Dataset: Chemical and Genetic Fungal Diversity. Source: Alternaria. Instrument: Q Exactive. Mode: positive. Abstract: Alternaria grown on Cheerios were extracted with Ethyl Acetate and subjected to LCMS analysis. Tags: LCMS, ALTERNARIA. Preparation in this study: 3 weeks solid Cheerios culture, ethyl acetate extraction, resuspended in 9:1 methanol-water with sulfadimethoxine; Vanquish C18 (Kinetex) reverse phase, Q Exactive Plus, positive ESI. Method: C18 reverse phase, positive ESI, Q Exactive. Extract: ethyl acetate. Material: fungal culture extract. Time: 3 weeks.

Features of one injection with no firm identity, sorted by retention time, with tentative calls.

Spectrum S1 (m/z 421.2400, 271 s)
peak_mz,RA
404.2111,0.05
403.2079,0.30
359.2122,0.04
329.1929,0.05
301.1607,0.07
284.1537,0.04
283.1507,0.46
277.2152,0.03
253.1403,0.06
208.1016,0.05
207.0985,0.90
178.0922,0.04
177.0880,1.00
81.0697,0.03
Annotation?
[M+H]+ of C16H32N6O7, probably COCOCN(COC)c1nc(N(COC)COC)nc(N(COC)COC)n1.
Assigned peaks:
- 177.0880 C7H9N6+
- 207.0985 C8H11N6O+
- 301.1607 C11H21N6O4+
- 329.1929 C13H25N6O4+
Ranked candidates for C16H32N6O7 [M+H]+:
- COCOCN(COC)c1nc(N(COC)COC)nc(N(COC)COC)n1, p=0.74
- none of these, p=0.26

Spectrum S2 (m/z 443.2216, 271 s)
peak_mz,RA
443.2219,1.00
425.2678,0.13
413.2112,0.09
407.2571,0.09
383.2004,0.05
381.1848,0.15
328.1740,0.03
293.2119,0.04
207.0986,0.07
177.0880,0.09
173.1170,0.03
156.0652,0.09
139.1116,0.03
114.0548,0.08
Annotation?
[M+Na]+ of C16H32N6O7; a weak lead is COCOCN(COC)c1nc(N(COC)COC)nc(N(COC)COC)n1 or something close to it.
Assigned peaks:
- 114.0548 C5H8NO2+
- 139.1116 C9H15O+
- 156.0652 C7H10NO3+
- 173.1170 C9H17O3+
- 381.1848 C14H26N6NaO5+
- 383.2004 C14H28N6NaO5+
- 413.2112 C15H30N6NaO6+
- 443.2219 C16H32N6NaO7+ (precursor)
Ranked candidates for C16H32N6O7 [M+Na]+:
- COCOCN(COC)c1nc(N(COC)COC)nc(N(COC)COC)n1, p=0.19
- COCN(COC)c1nc(N(COC)COC)nc(N(COC)COCCO)n1 (in silico), p=0.04
- none of these, p=0.77

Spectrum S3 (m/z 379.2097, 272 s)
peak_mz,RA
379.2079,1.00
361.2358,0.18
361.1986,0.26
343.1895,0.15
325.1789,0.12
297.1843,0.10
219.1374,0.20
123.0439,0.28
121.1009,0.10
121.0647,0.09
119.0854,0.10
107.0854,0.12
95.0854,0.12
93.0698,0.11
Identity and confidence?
Losses from the precursor: H2O to 361.1986, 2 H2O to 343.1895, 3 H2O to 325.1789. Low-mass fragments fit 123.0439 C7H7O2+, 121.0647 C8H9O+, 119.0854 C9H11+, 107.0854 C8H11+, 95.0854 C7H11+, 93.0698 C7H9+. No confident formula. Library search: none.

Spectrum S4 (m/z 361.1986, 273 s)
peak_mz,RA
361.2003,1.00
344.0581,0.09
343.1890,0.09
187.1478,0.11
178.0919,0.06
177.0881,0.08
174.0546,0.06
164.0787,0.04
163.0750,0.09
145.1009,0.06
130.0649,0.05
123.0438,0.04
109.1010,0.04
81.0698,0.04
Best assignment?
Ion C21H29O5+, likely [M+H]+ of C21H28O5; structure open. This scan alone may not settle the call.
Assigned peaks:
- 81.0698 C6H9+
- 109.1010 C8H13+
- 123.0438 C7H7O2+
- 145.1009 C11H13+
- 163.0750 C10H11O2+
- 187.1478 C14H19+
- 343.1890 C21H27O4+
- 361.2003 C21H29O5+ (precursor)
Ranked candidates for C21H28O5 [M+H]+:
- TCA 11a, CC(=CCCC(C)C1=CCC2(C)OC3=C(CC12)C(=O)CCC3O)C(=O)O, p=0.05
- CC(C=O)=CCCC(C)C1=CCC2(C)OC3=C(CC12)C(=O)C(O)CC3O (in silico), p=0.05
- Tricycloalternarene N, CC(=CCCC(C)C1=CCC2(C)OC3=C(CC12)C(=O)C(O)CC3)C(=O)O, p=0.04
- none of these, p=0.86

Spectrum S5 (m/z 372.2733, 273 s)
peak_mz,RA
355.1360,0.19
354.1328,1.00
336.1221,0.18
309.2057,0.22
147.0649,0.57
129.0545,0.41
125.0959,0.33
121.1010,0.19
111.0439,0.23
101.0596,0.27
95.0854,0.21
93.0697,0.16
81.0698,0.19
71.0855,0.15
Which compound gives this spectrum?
Best ion formula, uncertain: C20H38NO5+. This scan alone may not settle the call.
Assigned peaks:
- 71.0855 C5H11+
- 81.0698 C6H9+
- 93.0697 C7H9+
- 95.0854 C7H11+
- 101.0596 C5H9O2+
- 111.0439 C6H7O2+
- 125.0959 C8H13O+
- 129.0545 C6H9O3+
- 147.0649 C6H11O4+
- 309.2057 C18H29O4+

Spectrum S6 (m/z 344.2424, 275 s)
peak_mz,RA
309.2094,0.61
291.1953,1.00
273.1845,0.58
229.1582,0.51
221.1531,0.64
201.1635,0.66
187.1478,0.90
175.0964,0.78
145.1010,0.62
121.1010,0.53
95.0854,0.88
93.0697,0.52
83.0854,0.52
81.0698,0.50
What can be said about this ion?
Best ion formula, uncertain: C18H34NO5+.
Assigned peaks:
- 81.0698 C6H9+
- 83.0854 C6H11+
- 93.0697 C7H9+
- 95.0854 C7H11+
- 145.1010 C11H13+
- 175.0964 C8H15O4+
- 187.1478 C14H19+
- 201.1635 C15H21+
- 229.1582 C16H21O+
- 273.1845 C18H25O2+
- 291.1953 C18H27O3+

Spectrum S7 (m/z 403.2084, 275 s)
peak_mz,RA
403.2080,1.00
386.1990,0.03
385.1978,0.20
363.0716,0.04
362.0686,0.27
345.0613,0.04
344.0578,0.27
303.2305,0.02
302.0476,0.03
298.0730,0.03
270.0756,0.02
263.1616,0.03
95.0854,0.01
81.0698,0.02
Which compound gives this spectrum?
Ion C21H32NaO6+, likely [M+Na]+ of C21H32O6; structure open.

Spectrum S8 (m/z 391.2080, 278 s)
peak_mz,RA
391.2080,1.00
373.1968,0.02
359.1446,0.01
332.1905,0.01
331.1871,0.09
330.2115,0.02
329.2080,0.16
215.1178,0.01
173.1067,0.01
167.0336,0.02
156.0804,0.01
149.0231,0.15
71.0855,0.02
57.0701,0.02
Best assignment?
Ion C20H32NaO6+, likely [M+Na]+ of C20H32O6; structure open.
Assigned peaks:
- 57.0701 C4H9+
- 71.0855 C5H11+
- 149.0231 C8H5O3+
- 167.0336 C8H7O4+
- 329.2080 C19H30NaO3+
- 331.1871 C18H28NaO4+
- 373.1968 C20H30NaO5+
- 391.2080 C20H32NaO6+ (precursor)

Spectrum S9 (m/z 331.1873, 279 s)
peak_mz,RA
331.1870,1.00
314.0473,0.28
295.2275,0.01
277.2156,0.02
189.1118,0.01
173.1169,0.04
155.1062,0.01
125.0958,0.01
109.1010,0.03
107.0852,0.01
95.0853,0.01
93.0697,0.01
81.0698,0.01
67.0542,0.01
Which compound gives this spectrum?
Best ion formula, uncertain: C18H28NaO4+. This scan alone may not settle the call.

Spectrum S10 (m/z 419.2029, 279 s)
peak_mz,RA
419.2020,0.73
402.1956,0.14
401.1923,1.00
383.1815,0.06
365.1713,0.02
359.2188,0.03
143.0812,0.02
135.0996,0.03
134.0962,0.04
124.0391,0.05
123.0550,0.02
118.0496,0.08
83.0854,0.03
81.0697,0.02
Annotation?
Ion C21H32NaO7+, likely [M+Na]+ of C21H32O7; structure open.
Assigned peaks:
- 401.1923 C21H30NaO6+
- 419.2020 C21H32NaO7+ (precursor)

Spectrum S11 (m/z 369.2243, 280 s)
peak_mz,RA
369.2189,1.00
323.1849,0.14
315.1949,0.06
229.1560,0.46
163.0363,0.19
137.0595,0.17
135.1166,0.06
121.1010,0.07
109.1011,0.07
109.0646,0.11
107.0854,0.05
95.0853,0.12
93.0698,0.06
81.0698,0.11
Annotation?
Low-mass fragments fit 137.0595 C8H9O2+, 135.1166 C10H15+, 109.1011 C8H13+, 109.0646 C7H9O+, 107.0854 C8H11+, 95.0853 C7H11+, 93.0698 C7H9+, 81.0698 C6H9+. No confident formula. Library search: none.

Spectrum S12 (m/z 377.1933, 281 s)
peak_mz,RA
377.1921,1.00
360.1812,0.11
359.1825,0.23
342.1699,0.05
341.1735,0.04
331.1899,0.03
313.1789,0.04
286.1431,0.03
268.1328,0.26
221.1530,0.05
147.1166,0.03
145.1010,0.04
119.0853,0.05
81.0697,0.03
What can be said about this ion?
Best ion formula, uncertain: C19H30NaO6+. This scan alone may not settle the call.

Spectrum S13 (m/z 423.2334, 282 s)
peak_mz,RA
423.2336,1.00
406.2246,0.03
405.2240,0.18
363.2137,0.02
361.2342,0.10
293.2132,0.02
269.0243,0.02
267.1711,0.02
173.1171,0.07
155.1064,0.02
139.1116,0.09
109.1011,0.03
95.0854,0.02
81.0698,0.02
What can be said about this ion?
Ion C21H36NaO7+, likely [M+Na]+ of C21H36O7; structure open. This scan alone may not settle the call.
Assigned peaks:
- 81.0698 C6H9+
- 95.0854 C7H11+
- 109.1011 C8H13+
- 139.1116 C9H15O+
- 155.1064 C9H15O2+
- 173.1171 C9H17O3+
- 361.2342 C20H34NaO4+
- 363.2137 C19H32NaO5+
- 405.2240 C21H34NaO6+
- 423.2336 C21H36NaO7+ (precursor)

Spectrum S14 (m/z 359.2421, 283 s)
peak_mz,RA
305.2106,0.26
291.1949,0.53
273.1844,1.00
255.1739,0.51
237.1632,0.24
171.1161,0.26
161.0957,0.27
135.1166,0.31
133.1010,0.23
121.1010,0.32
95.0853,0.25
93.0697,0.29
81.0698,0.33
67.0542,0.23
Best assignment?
Best ion formula, uncertain: C19H35O6+.
Assigned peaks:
- 67.0542 C5H7+
- 81.0698 C6H9+
- 93.0697 C7H9+
- 95.0853 C7H11+
- 133.1010 C10H13+
- 135.1166 C10H15+
- 161.0957 C11H13O+
- 171.1161 C13H15+
- 255.1739 C18H23O+
- 273.1844 C18H25O2+
- 291.1949 C18H27O3+
- 305.2106 C19H29O3+

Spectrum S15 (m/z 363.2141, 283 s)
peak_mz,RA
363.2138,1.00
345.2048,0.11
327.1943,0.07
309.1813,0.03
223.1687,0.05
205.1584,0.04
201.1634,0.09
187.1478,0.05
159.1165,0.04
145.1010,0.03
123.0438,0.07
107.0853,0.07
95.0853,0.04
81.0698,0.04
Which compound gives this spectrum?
Losses from the precursor: H2O to 345.2048, 2 H2O to 327.1943. Low-mass fragments fit 159.1165 C12H15+, 145.1010 C11H13+, 123.0438 C7H7O2+, 107.0853 C8H11+, 95.0853 C7H11+, 81.0698 C6H9+. No confident formula. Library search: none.

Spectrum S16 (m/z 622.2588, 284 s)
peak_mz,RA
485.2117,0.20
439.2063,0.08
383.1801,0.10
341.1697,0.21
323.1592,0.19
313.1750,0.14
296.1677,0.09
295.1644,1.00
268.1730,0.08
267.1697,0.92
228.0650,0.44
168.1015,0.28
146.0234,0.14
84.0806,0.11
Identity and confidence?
Low-mass fragments fit 84.0806 C5H10N+. Tentative formulas, best first: C29H40N3O12+, score 0.23. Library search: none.

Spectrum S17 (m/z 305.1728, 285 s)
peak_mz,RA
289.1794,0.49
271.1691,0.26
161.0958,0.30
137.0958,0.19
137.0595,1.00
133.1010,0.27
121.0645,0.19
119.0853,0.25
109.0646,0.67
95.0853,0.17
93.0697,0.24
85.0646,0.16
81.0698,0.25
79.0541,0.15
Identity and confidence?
Best ion formula, uncertain: C16H26NaO4+. Another ion of the same compound would help confirm this.
Assigned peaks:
- 79.0541 C6H7+
- 81.0698 C6H9+
- 85.0646 C5H9O+
- 93.0697 C7H9+
- 95.0853 C7H11+
- 109.0646 C7H9O+
- 119.0853 C9H11+
- 121.0645 C8H9O+
- 133.1010 C10H13+
- 137.0595 C8H9O2+
- 137.0958 C9H13O+
- 161.0958 C11H13O+

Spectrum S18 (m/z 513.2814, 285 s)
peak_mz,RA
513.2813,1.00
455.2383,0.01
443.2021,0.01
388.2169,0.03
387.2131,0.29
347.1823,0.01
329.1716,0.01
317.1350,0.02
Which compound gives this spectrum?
Ion C28H42NaO7+, likely [M+Na]+ of C28H42O7; structure open.
Assigned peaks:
- 317.1350 C16H22NaO5+
- 387.2131 C21H32NaO5+
- 513.2813 C28H42NaO7+ (precursor)

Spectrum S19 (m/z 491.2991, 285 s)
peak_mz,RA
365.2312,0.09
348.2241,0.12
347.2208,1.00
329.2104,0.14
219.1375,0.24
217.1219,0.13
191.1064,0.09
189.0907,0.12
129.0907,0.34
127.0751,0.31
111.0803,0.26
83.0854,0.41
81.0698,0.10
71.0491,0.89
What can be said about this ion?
Best ion formula, uncertain: C28H43O7+.
Assigned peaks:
- 71.0491 C4H7O+
- 81.0698 C6H9+
- 83.0854 C6H11+
- 111.0803 C7H11O+
- 127.0751 C7H11O2+
- 129.0907 C7H13O2+
- 189.0907 C12H13O2+
- 191.1064 C12H15O2+
- 217.1219 C14H17O2+
- 219.1375 C14H19O2+
- 329.2104 C21H29O3+
- 347.2208 C21H31O4+
- 365.2312 C21H33O5+

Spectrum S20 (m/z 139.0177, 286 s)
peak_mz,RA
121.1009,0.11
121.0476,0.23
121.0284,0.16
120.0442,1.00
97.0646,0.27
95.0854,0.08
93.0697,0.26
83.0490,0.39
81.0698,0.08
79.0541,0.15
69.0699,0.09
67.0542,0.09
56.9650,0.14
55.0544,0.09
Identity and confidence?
Likely calcium adduct ion: CaC4H7N2O+. This scan alone may not settle the call.

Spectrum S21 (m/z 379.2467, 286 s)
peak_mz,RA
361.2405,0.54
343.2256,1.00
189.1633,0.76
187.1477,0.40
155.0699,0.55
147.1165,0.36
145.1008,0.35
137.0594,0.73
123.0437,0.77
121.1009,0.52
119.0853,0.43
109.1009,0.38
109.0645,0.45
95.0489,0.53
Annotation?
Ion C22H35O5+, likely [M+H]+ of C22H34O5; structure open.
Assigned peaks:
- 95.0489 C6H7O+
- 109.0645 C7H9O+
- 109.1009 C8H13+
- 119.0853 C9H11+
- 123.0437 C7H7O2+
- 137.0594 C8H9O2+
- 145.1008 C11H13+
- 147.1165 C11H15+
- 155.0699 C8H11O3+
- 187.1477 C14H19+
- 189.1633 C14H21+
- 343.2256 C22H31O3+

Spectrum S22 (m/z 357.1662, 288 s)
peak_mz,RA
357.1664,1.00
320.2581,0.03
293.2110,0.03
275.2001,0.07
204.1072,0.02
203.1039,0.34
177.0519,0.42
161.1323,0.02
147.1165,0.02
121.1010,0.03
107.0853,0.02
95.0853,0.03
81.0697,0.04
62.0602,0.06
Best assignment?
Ion C19H26NaO5+, likely [M+Na]+ of C19H26O5; structure open.
Assigned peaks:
- 81.0697 C6H9+
- 95.0853 C7H11+
- 107.0853 C8H11+
- 147.1165 C11H15+
- 161.1323 C12H17+
- 177.0519 C8H10NaO3+
- 203.1039 C11H16NaO2+
- 357.1664 C19H26NaO5+ (precursor)

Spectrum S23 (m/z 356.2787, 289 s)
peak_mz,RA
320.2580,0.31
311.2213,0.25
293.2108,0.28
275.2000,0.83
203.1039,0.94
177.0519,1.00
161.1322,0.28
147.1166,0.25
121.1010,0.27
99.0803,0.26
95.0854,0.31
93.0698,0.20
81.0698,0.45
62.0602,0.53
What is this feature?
Best ion formula, uncertain: C20H38NO4+.
Assigned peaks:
- 81.0698 C6H9+
- 93.0698 C7H9+
- 95.0854 C7H11+
- 99.0803 C6H11O+
- 147.1166 C11H15+
- 161.1322 C12H17+
- 275.2000 C18H27O2+
- 293.2108 C18H29O3+
- 311.2213 C18H31O4+
- 320.2580 C20H34NO2+

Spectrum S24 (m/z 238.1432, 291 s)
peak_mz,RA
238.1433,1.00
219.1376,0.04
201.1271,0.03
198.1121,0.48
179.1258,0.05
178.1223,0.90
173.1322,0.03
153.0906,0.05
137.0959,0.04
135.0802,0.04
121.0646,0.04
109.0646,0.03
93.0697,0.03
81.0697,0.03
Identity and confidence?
Best ion formula, uncertain: C13H20NO3+.
Assigned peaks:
- 121.0646 C8H9O+
- 135.0802 C9H11O+
- 137.0959 C9H13O+
- 153.0906 C9H13O2+
- 178.1223 C11H16NO+
- 198.1121 C10H16NO3+
- 238.1433 C13H20NO3+ (precursor)

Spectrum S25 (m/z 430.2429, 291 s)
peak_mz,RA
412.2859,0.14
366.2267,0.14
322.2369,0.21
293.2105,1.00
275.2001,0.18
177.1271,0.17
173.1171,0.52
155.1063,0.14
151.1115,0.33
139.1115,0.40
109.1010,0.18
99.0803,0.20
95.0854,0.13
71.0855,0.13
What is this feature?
Best ion formula, uncertain: C21H36NO8+. Another ion of the same compound would help confirm this.
Assigned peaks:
- 71.0855 C5H11+
- 95.0854 C7H11+
- 99.0803 C6H11O+
- 109.1010 C8H13+
- 139.1115 C9H15O+
- 151.1115 C10H15O+
- 155.1063 C9H15O2+
- 173.1171 C9H17O3+
- 177.1271 C12H17O+
- 275.2001 C18H27O2+
- 293.2105 C18H29O3+
- 322.2369 C19H32NO3+
- 366.2267 C20H32NO5+

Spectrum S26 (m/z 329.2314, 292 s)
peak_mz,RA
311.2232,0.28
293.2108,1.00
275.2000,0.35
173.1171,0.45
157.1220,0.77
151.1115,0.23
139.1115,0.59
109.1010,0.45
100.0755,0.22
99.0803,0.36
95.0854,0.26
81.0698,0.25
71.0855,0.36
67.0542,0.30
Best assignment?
Ion C18H33O5+, likely [M+H]+ of C18H32O5; structure open.
Assigned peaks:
- 67.0542 C5H7+
- 71.0855 C5H11+
- 81.0698 C6H9+
- 95.0854 C7H11+
- 99.0803 C6H11O+
- 109.1010 C8H13+
- 139.1115 C9H15O+
- 151.1115 C10H15O+
- 157.1220 C9H17O2+
- 173.1171 C9H17O3+
- 275.2000 C18H27O2+
- 293.2108 C18H29O3+

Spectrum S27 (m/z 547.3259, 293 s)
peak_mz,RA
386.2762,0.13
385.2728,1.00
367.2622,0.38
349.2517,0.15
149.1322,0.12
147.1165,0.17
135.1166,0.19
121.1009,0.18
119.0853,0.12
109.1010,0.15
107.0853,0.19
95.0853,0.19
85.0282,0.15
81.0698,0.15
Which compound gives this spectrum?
Ion C31H47O8+, likely [M+H]+ of C31H46O8; structure open.
Assigned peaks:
- 81.0698 C6H9+
- 85.0282 C4H5O2+
- 95.0853 C7H11+
- 107.0853 C8H11+
- 109.1010 C8H13+
- 119.0853 C9H11+
- 135.1166 C10H15+
- 147.1165 C11H15+
- 149.1322 C11H17+
- 349.2517 C25H33O+
- 367.2622 C25H35O2+
- 385.2728 C25H37O3+

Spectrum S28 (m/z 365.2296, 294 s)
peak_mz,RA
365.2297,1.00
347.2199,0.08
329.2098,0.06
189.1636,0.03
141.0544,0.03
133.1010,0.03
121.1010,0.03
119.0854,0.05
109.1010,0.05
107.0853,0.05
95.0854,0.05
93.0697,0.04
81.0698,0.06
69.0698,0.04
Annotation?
Ion C21H33O5+, likely [M+H]+ of C21H32O5; structure open.
Assigned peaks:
- 69.0698 C5H9+
- 81.0698 C6H9+
- 93.0697 C7H9+
- 95.0854 C7H11+
- 107.0853 C8H11+
- 109.1010 C8H13+
- 119.0854 C9H11+
- 133.1010 C10H13+
- 141.0544 C7H9O3+
- 189.1636 C14H21+
- 329.2098 C21H29O3+
- 347.2199 C21H31O4+
- 365.2297 C21H33O5+ (precursor)

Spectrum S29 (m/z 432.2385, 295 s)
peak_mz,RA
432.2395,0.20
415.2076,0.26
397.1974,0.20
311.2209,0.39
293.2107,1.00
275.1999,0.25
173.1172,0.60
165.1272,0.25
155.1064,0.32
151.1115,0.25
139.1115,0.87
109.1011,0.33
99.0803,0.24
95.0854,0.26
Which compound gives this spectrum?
Best ion formula, uncertain: C24H34NO6+. This scan alone may not settle the call.
Assigned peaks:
- 95.0854 C7H11+
- 99.0803 C6H11O+
- 109.1011 C8H13+
- 139.1115 C9H15O+
- 151.1115 C10H15O+
- 155.1064 C9H15O2+
- 165.1272 C11H17O+
- 173.1172 C9H17O3+
- 275.1999 C18H27O2+
- 293.2107 C18H29O3+
- 311.2209 C18H31O4+
- 432.2395 C24H34NO6+ (precursor)
